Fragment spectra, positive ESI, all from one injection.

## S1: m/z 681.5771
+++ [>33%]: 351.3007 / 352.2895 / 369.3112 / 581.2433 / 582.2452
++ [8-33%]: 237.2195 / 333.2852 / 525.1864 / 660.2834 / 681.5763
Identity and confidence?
C40H77N2O6+; most likely C40H76N2O6 as [M+H]+. No structure assigned. It comes off at 499 s.

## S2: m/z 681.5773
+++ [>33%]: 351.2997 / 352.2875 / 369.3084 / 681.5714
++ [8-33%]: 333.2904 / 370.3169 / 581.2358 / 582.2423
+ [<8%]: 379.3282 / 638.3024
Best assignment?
Tentative composition C40H77N2O6+. (p = 0.83). It comes off at 500 s.
Ranked candidates for C40H76N2O6 [M+H]+: CCCCCCCCCCCCCC(CC(=O)NC(CCCN)C(=O)O)OC(=O)C(O)CCCCCCCCC1CC1CCCCCC (0.20); CCCCCCCCCCCCCC(CC(=O)NC(CCCN)C(=O)O)OC(=O)CC(O)CCCCCCCC1CC1CCCCCC (0.06); other (0.74)
Peaks: 333.2904 = C21H37N2O+; 351.2997 = C21H39N2O2+; 352.2875 = C24H36N2+•; 681.5714 = C40H77N2O6+ precursor

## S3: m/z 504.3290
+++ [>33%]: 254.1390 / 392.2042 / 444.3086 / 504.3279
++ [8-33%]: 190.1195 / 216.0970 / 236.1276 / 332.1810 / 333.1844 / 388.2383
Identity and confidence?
C27H47NNaO6+; most likely C27H47NO6 as [M+Na]+. No structure assigned. This scan alone may not settle the call. (p = 0.89). It comes off at 502 s.
Peaks: 190.1195 = C10H17NNaO+; 236.1276 = C13H18NO3+; 254.1390 = C13H20NO4+; 392.2042 = C19H31NNaO6+ loss of C8H16; 444.3086 = C25H43NNaO4+ loss of C2H4O2; 504.3279 = C27H47NNaO6+ precursor

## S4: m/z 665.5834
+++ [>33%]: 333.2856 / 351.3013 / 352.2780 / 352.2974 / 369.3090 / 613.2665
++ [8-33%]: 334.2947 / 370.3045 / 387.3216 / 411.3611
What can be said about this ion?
Tentative composition C40H77N2O5+. It comes off at 511 s.

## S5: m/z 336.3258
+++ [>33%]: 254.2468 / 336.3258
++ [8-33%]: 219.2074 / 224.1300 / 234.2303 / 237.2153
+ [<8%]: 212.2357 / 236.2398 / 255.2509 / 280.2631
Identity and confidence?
Tentative composition C22H42NO+. (p = 0.55). It comes off at 519 s.
Peaks: 254.2468 = C16H32NO+ loss of C6H10; 280.2631 = C18H34NO+ loss of C4H8; 336.3258 = C22H42NO+ precursor

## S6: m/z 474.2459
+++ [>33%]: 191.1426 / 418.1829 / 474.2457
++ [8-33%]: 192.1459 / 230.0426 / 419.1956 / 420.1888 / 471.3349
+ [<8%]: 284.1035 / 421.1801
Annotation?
Tentative composition C24H37NNaO7+. (p = 0.57). It comes off at 525 s.
Peaks: 191.1426 = C13H19O+; 230.0426 = C10H9NNaO4+; 418.1829 = C20H29NNaO7+ loss of C4H8; 474.2457 = C24H37NNaO7+ precursor

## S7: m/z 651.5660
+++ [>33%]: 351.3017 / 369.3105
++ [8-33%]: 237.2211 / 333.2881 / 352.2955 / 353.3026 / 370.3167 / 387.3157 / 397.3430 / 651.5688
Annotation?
Tentative composition C39H75N2O5+. (p = 0.57). It comes off at 526 s.
Ranked candidates for C39H74N2O5 [M+H]+: CCCCCCCCC=CCCCCCCCC(=O)OC(CCCCCCCC)CCCCCCC(=O)NC(CCCN)C(=O)O (0.15); other (0.85)
Peaks: 237.2211 = C16H29O+; 333.2881 = C21H37N2O+; 351.3017 = C21H39N2O2+; 369.3105 = C21H41N2O3+; 397.3430 = C23H45N2O3+; 651.5688 = C39H75N2O5+ precursor

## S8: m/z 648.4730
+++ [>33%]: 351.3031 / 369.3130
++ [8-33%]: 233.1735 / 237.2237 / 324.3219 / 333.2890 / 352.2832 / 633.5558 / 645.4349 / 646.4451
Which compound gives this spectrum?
Candidate ion formulas, none certain: C40H62N3O4+ (score 0.10, explains 57%). It comes off at 529 s.

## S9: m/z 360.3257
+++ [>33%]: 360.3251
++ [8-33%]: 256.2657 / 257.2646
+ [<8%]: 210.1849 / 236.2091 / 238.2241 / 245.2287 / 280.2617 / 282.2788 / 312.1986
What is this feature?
Tentative composition C24H42NO+. This scan alone may not settle the call. It comes off at 531 s.

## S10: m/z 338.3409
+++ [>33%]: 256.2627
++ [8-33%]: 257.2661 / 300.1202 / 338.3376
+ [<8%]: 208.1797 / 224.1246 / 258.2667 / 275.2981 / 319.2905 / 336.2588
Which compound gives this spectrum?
C22H44NO+; most likely C22H43NO as [M+H]+. No structure assigned. This scan alone may not settle the call. (p = 0.87). It comes off at 531 s.
Ranked candidates for C22H43NO [M+H]+: N-cyclohexylhexadecanamide, CCCCCCCCCCCCCCCC(=O)NC1CCCCC1 (0.31); other (0.69)
Peaks: 256.2627 = C16H34NO+ loss of C6H10; 338.3376 = C22H44NO+ precursor

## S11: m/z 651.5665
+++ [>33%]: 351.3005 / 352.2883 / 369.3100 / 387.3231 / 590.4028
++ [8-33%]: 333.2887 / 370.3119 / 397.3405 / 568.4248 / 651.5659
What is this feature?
Candidate ion formulas, none certain: C39H75N2O5+ (score 0.19, explains 47%). It comes off at 532 s.

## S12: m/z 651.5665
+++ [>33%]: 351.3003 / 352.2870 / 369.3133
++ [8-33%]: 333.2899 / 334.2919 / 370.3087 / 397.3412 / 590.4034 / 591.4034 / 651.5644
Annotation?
Candidate ion formulas, none certain: C39H75N2O5+ (score 0.11, explains 42%). It comes off at 533 s.

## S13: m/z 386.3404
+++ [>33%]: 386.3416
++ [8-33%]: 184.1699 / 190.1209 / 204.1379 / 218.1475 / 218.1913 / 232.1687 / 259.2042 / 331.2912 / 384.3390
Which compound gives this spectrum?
Tentative composition C26H44NO+. This scan alone may not settle the call. It comes off at 539 s.

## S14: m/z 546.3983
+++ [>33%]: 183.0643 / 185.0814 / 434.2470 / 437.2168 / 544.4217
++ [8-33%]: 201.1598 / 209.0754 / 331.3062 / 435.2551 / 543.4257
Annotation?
Tentative composition C29H56NO8+. Another ion of the same compound would help confirm this. Much of the strong signal is not assigned to this ion. It comes off at 539 s.

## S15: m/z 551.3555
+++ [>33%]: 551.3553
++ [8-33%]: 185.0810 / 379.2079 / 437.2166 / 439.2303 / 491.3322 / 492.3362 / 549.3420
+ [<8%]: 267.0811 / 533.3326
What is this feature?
Tentative composition C29H52NaO8+. It comes off at 540 s.

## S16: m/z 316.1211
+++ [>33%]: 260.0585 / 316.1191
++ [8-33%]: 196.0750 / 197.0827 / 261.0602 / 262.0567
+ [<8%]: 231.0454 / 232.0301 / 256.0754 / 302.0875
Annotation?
[M+H]+ of C17H18ClN3O, probably Bumetrizole, Cc1cc(-n2nc3ccc(Cl)cc3n2)c(O)c(C(C)(C)C)c1. Class: Azoles. (p = 0.83). It comes off at 541 s.
Ranked candidates for C17H18ClN3O [M+H]+: Bumetrizole, Cc1cc(-n2nc3ccc(Cl)cc3n2)c(O)c(C(C)(C)C)c1 (0.83); other (0.17)
Peaks: 196.0750 = C13H10NO+ loss of C4H9ClN2; 197.0827 = C13H11NO+•; 260.0585 = C13H11ClN3O+ (piece *c1cc(C)cc(-n2nc3ccc(Cl)cc3n2)c1O); 316.1191 = C17H19ClN3O+ precursor

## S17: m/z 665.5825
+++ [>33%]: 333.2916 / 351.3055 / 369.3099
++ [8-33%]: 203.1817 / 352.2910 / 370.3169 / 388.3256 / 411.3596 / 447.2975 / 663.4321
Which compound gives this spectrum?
Tentative composition C40H77N2O5+. (p = 0.82). It comes off at 545 s.
Peaks: 351.3055 = C26H39+; 369.3099 = C21H41N2O3+; 411.3596 = C24H47N2O3+

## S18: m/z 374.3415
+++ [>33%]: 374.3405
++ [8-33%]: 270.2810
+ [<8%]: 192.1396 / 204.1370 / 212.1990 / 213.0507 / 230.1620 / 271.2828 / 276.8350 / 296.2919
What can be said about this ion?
The ion is C25H44NO+. This scan alone may not settle the call. It comes off at 547 s.

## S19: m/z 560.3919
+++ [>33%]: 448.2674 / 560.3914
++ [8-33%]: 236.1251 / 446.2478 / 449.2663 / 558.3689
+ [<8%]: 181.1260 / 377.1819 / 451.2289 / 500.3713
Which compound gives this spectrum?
C31H55NNaO6+; most likely C31H55NO6 as [M+Na]+. No structure assigned. This scan alone may not settle the call. (p = 0.78). It comes off at 549 s.
Peaks: 236.1251 = C11H19NNaO3+; 377.1819 = C18H28NNaO6+•; 448.2674 = C23H39NNaO6+ loss of C8H16; 500.3713 = C29H51NNaO4+ loss of C2H4O2; 560.3914 = C31H55NNaO6+ precursor

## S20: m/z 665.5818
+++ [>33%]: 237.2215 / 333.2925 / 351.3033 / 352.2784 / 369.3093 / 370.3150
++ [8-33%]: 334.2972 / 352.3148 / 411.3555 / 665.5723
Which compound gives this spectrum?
Tentative composition C40H77N2O5+. It comes off at 552 s.

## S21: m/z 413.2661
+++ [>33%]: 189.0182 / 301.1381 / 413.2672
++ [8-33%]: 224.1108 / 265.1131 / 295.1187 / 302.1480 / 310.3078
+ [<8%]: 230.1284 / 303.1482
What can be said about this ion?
The ion is C24H38NaO4+. It comes off at 556 s.

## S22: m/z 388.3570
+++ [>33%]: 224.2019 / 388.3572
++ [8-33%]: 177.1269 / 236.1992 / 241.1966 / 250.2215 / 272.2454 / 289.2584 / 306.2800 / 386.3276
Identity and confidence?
Tentative composition C26H46NO+. It comes off at 560 s.

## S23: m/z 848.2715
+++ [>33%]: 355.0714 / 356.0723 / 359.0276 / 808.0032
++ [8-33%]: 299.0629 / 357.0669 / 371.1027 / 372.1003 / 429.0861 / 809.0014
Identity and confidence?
Reads as siloxane background ion. (p = 0.95). It comes off at 561 s.

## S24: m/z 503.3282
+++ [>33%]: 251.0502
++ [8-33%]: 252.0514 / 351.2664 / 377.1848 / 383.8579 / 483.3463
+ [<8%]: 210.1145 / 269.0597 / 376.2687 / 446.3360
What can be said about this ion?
Tentative composition C30H48O4P+. It comes off at 562 s.

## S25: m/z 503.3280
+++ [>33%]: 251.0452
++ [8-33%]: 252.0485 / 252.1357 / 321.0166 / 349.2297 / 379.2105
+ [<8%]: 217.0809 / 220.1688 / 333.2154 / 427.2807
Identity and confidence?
Tentative composition C30H48O4P+. It comes off at 563 s.

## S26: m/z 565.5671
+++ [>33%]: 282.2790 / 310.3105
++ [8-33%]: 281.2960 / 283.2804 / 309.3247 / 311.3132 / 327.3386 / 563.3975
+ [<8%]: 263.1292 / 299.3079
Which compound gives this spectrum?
[M+H]+ of C36H72N2O2; a weak lead is N-[2-(hexadecanoylamino)ethyl]octadecanamide, CCCCCCCCCCCCCCCCCC(=O)NCCNC(=O)CCCCCCCCCCCCCCC or something close to it. (p = 0.59). It comes off at 566 s.
Ranked candidates for C36H72N2O2 [M+H]+: N-[2-(hexadecanoylamino)ethyl]octadecanamide, CCCCCCCCCCCCCCCCCC(=O)NCCNC(=O)CCCCCCCCCCCCCCC (0.59); other (0.41)
Peaks: 281.2960 = C18H37N2+; 282.2790 = C18H36NO+; 309.3247 = C20H41N2+; 310.3105 = C20H40NO+

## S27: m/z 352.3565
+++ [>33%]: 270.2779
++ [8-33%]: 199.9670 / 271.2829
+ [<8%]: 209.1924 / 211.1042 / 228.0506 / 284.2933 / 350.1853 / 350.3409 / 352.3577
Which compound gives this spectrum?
C23H46NO+; most likely C23H45NO as [M+H]+. No structure assigned. (p = 0.90). It comes off at 567 s.
Ranked candidates for C23H45NO [M+H]+: N-cyclohexylheptadecanamide, CCCCCCCCCCCCCCCCC(=O)NC1CCCCC1 (0.25); CCCCCCCCCCCCCCCC(=O)N(C)C1CCCCC1 (in silico) (0.04); other (0.71)
Peaks: 270.2779 = C17H36NO+ loss of C6H10; 352.3577 = C23H46NO+ precursor

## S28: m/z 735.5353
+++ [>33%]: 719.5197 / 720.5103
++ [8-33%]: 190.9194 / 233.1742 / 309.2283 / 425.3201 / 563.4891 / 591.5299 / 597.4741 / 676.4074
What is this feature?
Unknown. It comes off at 568 s.

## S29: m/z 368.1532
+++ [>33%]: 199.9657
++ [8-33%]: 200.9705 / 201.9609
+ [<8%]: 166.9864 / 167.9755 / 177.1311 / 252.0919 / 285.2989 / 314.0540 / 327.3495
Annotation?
Tentative composition C19H30NS3+. Much of the strong signal is not assigned to this ion. It comes off at 570 s.

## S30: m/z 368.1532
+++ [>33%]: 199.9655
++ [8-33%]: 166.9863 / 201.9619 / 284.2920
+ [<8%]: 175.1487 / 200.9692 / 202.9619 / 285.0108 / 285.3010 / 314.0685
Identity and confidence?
Tentative composition C19H30NS3+. Much of the strong signal is not assigned to this ion. It comes off at 571 s.

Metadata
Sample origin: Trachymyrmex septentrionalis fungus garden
Instrument: maXis
Study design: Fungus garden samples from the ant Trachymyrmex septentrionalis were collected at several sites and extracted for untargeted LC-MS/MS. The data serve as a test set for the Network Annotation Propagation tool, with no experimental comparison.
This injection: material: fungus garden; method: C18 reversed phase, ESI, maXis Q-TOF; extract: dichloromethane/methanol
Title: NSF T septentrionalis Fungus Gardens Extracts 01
